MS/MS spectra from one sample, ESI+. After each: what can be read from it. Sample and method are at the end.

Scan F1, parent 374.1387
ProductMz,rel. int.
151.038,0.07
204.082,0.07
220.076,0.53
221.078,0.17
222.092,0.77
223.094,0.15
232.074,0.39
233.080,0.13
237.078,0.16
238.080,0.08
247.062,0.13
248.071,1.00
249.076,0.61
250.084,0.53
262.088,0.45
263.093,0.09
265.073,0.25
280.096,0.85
Ion C23H20NO4+, likely [M+H]+ of C23H19NO4; structure open. Retention 5.7 min.

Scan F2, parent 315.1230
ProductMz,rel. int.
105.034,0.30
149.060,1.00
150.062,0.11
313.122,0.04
[M+H]+ of C18H18O5, probably Diethylene glycol dibenzoate, O=C(OCCOCCOC(=O)c1ccccc1)c1ccccc1. Retention 5.9 min.
Candidates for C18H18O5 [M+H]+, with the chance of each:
  Diethylene glycol dibenzoate, O=C(OCCOCCOC(=O)c1ccccc1)c1ccccc1, p=0.84
  not listed, p=0.16

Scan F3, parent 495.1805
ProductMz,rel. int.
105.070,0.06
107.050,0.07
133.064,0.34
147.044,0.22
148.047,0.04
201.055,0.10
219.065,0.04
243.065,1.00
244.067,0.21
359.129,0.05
Low-mass fragments fit 107.050 C7H7O+, 105.070 C8H9+. Formula: undetermined. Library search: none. Retention 6.1 min.

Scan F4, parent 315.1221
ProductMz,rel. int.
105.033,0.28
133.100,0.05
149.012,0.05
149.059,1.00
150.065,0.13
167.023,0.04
[M+H]+ of C18H18O5, probably Diethylene glycol dibenzoate, O=C(OCCOCCOC(=O)c1ccccc1)c1ccccc1. Retention 6.4 min.
Candidates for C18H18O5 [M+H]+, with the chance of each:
  Diethylene glycol dibenzoate, O=C(OCCOCCOC(=O)c1ccccc1)c1ccccc1, p=0.84
  not listed, p=0.16

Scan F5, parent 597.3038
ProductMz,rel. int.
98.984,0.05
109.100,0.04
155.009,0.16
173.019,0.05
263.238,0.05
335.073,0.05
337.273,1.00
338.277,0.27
A weak lead: LPI 18:2, C27H49O12P, [M+H]+. Retention 6.6 min.

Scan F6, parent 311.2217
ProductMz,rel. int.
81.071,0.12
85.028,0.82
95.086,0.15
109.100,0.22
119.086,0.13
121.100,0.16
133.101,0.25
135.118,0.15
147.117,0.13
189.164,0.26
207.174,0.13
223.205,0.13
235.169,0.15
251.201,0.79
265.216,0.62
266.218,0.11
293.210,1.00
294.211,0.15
Losses from the precursor: H2O to 293.210, CH2O2 to 265.216. Ion C18H31O4+, likely [M+H]+ of C18H30O4; structure open. Retention 6.6 min.
Candidates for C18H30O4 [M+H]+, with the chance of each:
  octadecane-2,4,15,17-tetrone, CC(=O)CC(=O)CCCCCCCCCCC(=O)CC(C)=O, p=0.13
  not listed, p=0.87

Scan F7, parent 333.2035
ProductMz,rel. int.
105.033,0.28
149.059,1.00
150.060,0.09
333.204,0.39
Ion C18H30NaO4+, likely [M+Na]+ of C18H30O4; structure open. This ion alone may not settle the call. Retention 6.7 min.

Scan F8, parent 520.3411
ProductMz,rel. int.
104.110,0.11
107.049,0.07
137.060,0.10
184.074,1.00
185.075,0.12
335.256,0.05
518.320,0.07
Tentative composition C26H51NO7P+. A better scan would help confirm this. Retention 6.8 min.

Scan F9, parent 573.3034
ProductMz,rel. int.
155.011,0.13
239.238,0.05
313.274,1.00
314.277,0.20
Tentative composition C25H50O12P+. This ion alone may not settle the call. Retention 6.8 min.

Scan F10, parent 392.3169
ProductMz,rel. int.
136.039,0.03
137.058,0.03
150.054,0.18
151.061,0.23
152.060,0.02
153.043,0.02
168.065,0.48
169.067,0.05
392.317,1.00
Ion C24H42NO3+, likely [M+H]+ of C24H41NO3; structure open. Retention 8.8 min.
Candidates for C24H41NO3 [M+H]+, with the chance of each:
  CCCCCCCCCCCCCCCCOc1ccc(C=NO)cc1OC (in silico), p=0.14
  not listed, p=0.86

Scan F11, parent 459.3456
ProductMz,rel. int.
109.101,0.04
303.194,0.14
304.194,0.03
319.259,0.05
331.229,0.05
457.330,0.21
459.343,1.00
Low-mass fragments fit 109.101 C8H13+. Formula candidates: C29H47O4+ (63% of fragment height). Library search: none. Retention 8.8 min.

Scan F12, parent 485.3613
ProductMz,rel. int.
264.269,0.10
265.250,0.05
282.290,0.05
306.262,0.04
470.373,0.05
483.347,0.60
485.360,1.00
Tentative composition C29H50NaO4+. This ion alone may not settle the call. Retention 8.9 min.

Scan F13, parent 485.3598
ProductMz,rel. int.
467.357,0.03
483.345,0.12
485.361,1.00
Tentative composition C29H50NaO4+. This ion alone may not settle the call. Retention 9.0 min.

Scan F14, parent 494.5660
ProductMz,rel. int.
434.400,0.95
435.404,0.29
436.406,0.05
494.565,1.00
Ion formula C34H72N+; adduct and structure open. A better scan would help confirm this. Much of the strong signal is not assigned to this ion. Retention 9.1 min.

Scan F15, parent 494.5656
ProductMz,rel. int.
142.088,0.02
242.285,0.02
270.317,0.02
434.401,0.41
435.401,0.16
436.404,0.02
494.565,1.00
Ion formula C34H72N+; adduct and structure open. A better scan would help confirm this. Retention 9.2 min.

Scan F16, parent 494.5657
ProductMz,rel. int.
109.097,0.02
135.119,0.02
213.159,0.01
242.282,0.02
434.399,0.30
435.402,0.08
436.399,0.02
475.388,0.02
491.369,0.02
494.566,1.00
Ion formula C34H72N+; adduct and structure open. A better scan would help confirm this. Retention 9.2 min.

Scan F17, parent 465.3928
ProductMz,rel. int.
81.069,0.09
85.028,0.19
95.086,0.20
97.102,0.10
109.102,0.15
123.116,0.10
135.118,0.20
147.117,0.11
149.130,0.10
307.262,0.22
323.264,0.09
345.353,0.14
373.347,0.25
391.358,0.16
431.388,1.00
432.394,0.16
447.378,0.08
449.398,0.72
Tentative composition C29H53O4+. Retention 9.3 min.

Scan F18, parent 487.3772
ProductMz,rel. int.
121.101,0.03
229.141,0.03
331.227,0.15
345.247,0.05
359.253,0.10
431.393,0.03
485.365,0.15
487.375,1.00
Tentative composition C29H52NaO4+. This ion alone may not settle the call. Retention 9.4 min.

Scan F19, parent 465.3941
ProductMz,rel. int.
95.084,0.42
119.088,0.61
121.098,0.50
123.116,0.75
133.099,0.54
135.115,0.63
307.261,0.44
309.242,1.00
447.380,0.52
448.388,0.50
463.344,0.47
Tentative composition C29H53O4+. Retention 9.4 min.

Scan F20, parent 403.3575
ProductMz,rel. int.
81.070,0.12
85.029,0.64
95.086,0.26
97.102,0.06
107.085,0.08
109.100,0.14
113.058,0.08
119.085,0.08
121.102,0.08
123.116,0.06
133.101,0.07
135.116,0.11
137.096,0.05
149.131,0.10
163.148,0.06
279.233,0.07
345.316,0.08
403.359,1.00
Low-mass fragments fit 149.131 C11H17+, 135.116 C10H15+, 119.085 C9H11+, 109.100 C8H13+, 107.085 C8H11+, 95.086 C7H11+, 85.029 C4H5O2+, 81.070 C6H9+. Formula candidates: C27H47O2+ (71% of fragment height). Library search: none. Retention 9.4 min.

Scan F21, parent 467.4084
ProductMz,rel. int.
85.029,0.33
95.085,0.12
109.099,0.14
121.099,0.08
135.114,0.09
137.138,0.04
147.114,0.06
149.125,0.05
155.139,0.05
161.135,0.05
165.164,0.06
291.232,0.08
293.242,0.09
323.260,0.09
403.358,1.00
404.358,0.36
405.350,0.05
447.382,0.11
Low-mass fragments fit 95.085 C7H11+, 85.029 C4H5O2+. Formula: undetermined. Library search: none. Retention 9.5 min.

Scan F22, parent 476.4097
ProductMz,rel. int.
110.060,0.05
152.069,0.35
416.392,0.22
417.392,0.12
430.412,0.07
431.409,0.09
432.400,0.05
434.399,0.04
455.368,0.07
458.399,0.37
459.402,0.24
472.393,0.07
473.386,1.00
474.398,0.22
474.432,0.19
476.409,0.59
Losses from the precursor: H2O to 458.399. Tentative composition C30H54NO3+. Retention 10.0 min.

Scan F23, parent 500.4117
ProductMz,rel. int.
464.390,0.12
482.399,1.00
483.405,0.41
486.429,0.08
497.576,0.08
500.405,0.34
Losses from the precursor: H2O to 482.399, 2 H2O to 464.390. Tentative composition C32H54NO3+. Retention 10.6 min.
Candidates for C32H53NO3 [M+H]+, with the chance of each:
  CCCCCCC=CCCCCC(CCN)C(CC1(c2ccccc2)CCCC1)C(C(=O)O)C(C)O, p=0.13
  CCC(CC=CCCC1CCCCC1)CCC(CCN)C(CCc1ccccc1)C(C(=O)O)C(C)O, p=0.11
  CC12CCC3C(C(CCCCCCCC(=O)N4CCCCC4)CC4CC(=O)CCC43C)C1CCC2O, p=0.08
  CC(CCCC(C)C1CCC2C3CC=C4CC(O)CCC4(C)C3CCC12C)CC(=O)C1CCCN1O, p=0.03
  not listed, p=0.65

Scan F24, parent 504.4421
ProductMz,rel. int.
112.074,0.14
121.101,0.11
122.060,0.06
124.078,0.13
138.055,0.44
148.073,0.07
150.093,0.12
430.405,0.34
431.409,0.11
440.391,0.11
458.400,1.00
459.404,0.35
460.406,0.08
Losses from the precursor: C2H6O to 458.400. Low-mass fragments fit 138.055 C7H8NO2+, 122.060 C7H8NO+, 121.101 C9H13+. Formula: undetermined. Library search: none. Retention 10.9 min.

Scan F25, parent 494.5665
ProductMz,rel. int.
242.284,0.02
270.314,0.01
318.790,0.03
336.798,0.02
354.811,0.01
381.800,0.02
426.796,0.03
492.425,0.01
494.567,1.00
Reads as inorganic or metal-containing ion. Retention 10.9 min.

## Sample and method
Source given for the study: food metagenome
MS platform: maXis
This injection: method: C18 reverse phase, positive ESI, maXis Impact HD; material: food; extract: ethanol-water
Title: GFOP - Food - Plate1-26;28
